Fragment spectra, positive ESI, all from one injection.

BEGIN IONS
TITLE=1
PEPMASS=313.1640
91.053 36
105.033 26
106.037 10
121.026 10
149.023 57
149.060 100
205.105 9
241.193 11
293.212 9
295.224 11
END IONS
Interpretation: Ion formula probably C14H26NaO6+. This spectrum alone may not be enough to confirm it. Estimated probability 0.52. Retention 6.2 min.
Assigned peaks: 205.105: C9H17O5+; 149.060: C9H9O2+; 105.033: C7H5O+

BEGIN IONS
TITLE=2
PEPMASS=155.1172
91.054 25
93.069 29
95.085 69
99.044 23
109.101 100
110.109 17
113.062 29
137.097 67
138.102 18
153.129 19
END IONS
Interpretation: Ion formula probably C8H15N2O+. Retention 3.5 min.

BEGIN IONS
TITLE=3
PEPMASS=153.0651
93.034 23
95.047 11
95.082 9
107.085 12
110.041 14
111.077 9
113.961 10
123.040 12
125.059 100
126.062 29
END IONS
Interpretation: Ion formula probably C7H9N2O2+. This scan alone may not settle the call. Retention 2.3 min.

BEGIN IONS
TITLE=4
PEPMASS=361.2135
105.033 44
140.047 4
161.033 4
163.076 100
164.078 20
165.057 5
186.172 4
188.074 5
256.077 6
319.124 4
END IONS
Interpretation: Ion formula probably C20H29N2O4+. Estimated probability 0.54. Retention 1.0 min.
Assigned peaks: 163.076: C10H11O2+; 161.033: C8H5N2O2+; 140.047: C10H6N+; 105.033: C7H5O+

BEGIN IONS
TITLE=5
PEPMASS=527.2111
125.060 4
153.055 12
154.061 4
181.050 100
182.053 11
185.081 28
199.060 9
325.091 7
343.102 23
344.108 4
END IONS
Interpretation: Ion formula probably C25H35O12+. Another ion of the same compound would help confirm this. Estimated probability 0.59. Retention 3.2 min.
Assigned peaks: 343.102: C15H19O9+; 325.091: C15H17O8+; 199.060: C9H11O5+; 185.081: C9H13O4+; 181.050: C9H9O4+; 153.055: C8H9O3+; 125.060: C7H9O2+

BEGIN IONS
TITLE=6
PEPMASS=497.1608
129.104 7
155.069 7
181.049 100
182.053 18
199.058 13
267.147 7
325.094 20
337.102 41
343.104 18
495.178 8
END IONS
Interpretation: Ion C23H29O12+, likely [M+H]+ of C23H28O12; structure open. Class: Tannins. This scan alone may not settle the call. Estimated probability 0.88. Retention 2.9 min.
Assigned peaks: 343.104: C15H19O9+; 337.102: C20H17O5+; 325.094: C15H17O8+; 199.058: C9H11O5+; 181.049: C9H9O4+; 155.069: C8H11O3+

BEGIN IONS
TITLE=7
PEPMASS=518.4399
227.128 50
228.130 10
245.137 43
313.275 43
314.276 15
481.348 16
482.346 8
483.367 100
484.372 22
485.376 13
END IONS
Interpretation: Ion formula probably C29H60NO6+. Much of the strong signal is not assigned to this ion. Retention 7.8 min.

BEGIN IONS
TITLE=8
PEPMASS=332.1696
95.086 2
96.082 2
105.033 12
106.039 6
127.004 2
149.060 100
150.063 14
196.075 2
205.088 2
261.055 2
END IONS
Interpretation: Ion formula probably C15H26NO7+. This spectrum alone may not be enough to confirm it. Estimated probability 0.58. Retention 0.9 min.
Assigned peaks: 149.060: C9H9O2+; 105.033: C7H5O+

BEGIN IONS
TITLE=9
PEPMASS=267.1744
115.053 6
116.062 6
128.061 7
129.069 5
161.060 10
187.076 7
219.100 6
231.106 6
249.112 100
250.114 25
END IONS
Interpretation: Reads as calcium adduct ion (CaC13H27N2O+). Estimated probability 0.50. Retention 2.7 min.

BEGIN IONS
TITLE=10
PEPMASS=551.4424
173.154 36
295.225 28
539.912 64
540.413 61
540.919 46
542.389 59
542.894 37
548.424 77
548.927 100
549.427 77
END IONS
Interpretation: Ion formula probably C32H59N2O5+. Another ion of the same compound would help confirm this. Retention 8.5 min.

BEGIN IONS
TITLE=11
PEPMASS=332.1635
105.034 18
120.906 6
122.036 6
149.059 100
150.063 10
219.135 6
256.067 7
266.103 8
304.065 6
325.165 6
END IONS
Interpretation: Ion formula probably C16H27ClNO4+. This spectrum alone may not be enough to confirm it. Estimated probability 0.69. Retention 1.8 min.
Assigned peaks: 219.135: C14H19O2+; 149.059: C9H9O2+; 105.034: C7H5O+
Structure candidates for C16H23ClO4 [M+NH4]+, most likely first: O=C(OCCOCCOCCCCCCl)c1ccccc1 (in silico): 0.14; none of these: 0.86

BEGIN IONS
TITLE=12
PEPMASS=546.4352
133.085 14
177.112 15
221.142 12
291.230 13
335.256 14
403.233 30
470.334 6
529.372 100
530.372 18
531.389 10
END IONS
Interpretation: Ion formula probably C30H60NO7+. Retention 6.5 min.

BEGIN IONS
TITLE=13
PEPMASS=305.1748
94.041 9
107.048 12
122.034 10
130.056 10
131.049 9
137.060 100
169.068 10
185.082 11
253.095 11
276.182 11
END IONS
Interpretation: Ion C18H25O4+, likely [M+H]+ of C18H24O4; structure open. This scan alone may not settle the call. Estimated probability 0.72. Retention 2.0 min.
Assigned peaks: 137.060: C8H9O2+; 131.049: C9H7O+; 107.048: C7H7O+

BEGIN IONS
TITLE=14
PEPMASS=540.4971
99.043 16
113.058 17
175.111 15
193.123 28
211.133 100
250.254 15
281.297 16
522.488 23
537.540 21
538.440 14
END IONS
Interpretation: Ion formula probably C33H66NO4+. Estimated probability 0.57. Retention 9.4 min.
Assigned peaks: 522.488: C33H64NO3+ (loss of H2O); 250.254: C17H32N+; 211.133: C12H19O3+; 193.123: C12H17O2+; 175.111: C12H15O+; 113.058: C6H9O2+; 99.043: C5H7O2+

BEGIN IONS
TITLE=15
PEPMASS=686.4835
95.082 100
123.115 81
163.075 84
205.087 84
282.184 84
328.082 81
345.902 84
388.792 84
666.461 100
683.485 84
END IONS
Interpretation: Ion formula probably C37H68NO10+. Retention 8.9 min.

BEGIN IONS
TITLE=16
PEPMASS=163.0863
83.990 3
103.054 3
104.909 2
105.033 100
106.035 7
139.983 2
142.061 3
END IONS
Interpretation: Ion formula probably C9H11N2O+. Estimated probability 0.65. Retention 5.8 min.
Assigned peaks: 105.033: C7H5O+ (loss of C2H6N2)

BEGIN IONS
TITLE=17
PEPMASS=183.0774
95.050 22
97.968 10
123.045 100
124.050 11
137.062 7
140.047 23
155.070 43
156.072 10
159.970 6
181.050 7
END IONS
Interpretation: Ion formula probably C8H11N2O3+. Estimated probability 0.58. Retention 2.5 min.
Assigned peaks: 123.045: C7H7O2+ (loss of CH4N2O); 95.050: C6H7O+ (loss of C2H4N2O2)

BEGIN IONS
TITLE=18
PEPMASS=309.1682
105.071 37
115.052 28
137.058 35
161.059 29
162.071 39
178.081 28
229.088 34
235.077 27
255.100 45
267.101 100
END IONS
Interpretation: Ion formula probably C15H26NaO5+. This spectrum alone may not be enough to confirm it. Much of the strong signal is not assigned to this ion. Retention 4.7 min.

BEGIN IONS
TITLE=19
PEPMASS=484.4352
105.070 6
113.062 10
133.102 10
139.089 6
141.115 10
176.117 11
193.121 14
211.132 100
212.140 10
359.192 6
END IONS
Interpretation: Ion formula probably C29H58NO4+. Estimated probability 0.63. Retention 8.4 min.
Assigned peaks: 211.132: C12H19O3+; 193.121: C12H17O2+; 133.102: C10H13+; 105.070: C8H9+

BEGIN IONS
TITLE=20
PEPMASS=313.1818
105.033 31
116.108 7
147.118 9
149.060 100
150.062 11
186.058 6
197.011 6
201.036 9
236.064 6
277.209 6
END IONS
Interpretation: Ion formula probably C20H25O3+. This scan alone may not settle the call. Estimated probability 0.84. Retention 6.0 min.
Assigned peaks: 149.060: C9H9O2+; 147.118: C11H15+; 105.033: C7H5O+

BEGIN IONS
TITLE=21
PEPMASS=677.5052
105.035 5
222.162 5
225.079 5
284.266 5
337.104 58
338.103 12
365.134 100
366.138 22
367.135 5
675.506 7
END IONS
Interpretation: Ion formula probably C37H70N2NaO7+. Retention 8.0 min.

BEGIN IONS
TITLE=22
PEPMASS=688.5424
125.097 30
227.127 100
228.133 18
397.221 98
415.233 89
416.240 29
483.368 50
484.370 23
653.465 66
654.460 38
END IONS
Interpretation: Ion formula probably C38H74NO9+. Much of the strong signal is not assigned to this ion. Retention 8.3 min.

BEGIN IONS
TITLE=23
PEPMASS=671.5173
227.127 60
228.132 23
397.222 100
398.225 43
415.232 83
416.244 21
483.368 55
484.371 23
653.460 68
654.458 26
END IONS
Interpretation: Ion formula probably C38H71O9+. Estimated probability 0.54. Retention 8.3 min.
Assigned peaks: 483.368: C28H51O6+; 415.232: C21H35O8+; 227.127: C12H19O4+

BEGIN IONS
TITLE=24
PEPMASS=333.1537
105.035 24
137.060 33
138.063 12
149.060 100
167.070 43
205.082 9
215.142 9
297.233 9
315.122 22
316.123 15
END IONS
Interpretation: Ion formula probably C15H25O8+. This scan alone may not settle the call. Estimated probability 0.76. Retention 2.1 min.
Assigned peaks: 167.070: C9H11O3+; 149.060: C9H9O2+; 137.060: C8H9O2+; 105.035: C7H5O+

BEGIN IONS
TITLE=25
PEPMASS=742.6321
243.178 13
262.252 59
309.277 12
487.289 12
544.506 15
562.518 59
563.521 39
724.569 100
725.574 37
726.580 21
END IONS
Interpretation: Ion formula probably C47H84NO5+. Retention 9.2 min.

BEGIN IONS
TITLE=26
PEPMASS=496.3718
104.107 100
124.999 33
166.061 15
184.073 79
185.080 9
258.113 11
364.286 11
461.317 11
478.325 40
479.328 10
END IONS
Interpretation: A weak lead: LPC O-17:0, C25H54NO6P, [M+H]+. Estimated probability 0.57. Retention 5.8 min.
Assigned peaks: 166.061: C5H13NO3P+; 124.999: C2H6O4P+; 104.107: C5H14NO+

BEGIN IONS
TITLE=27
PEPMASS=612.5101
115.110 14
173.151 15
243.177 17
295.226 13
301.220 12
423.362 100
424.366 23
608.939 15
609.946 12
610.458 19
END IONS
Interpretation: Ion formula probably C40H67O4+. What was isolated is the M+1 isotope of that ion. Estimated probability 0.54. Retention 8.9 min.

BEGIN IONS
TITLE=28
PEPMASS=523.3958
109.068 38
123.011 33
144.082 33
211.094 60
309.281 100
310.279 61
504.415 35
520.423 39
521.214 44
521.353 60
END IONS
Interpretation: Ion formula probably C29H56NaO6+. Another ion of the same compound would help confirm this. Retention 7.8 min.

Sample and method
Sample origin: Homo sapiens
Acquired on: maXis
Preparation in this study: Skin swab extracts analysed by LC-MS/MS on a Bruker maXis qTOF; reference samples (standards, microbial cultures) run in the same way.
Run details: material: skin swab
Dataset: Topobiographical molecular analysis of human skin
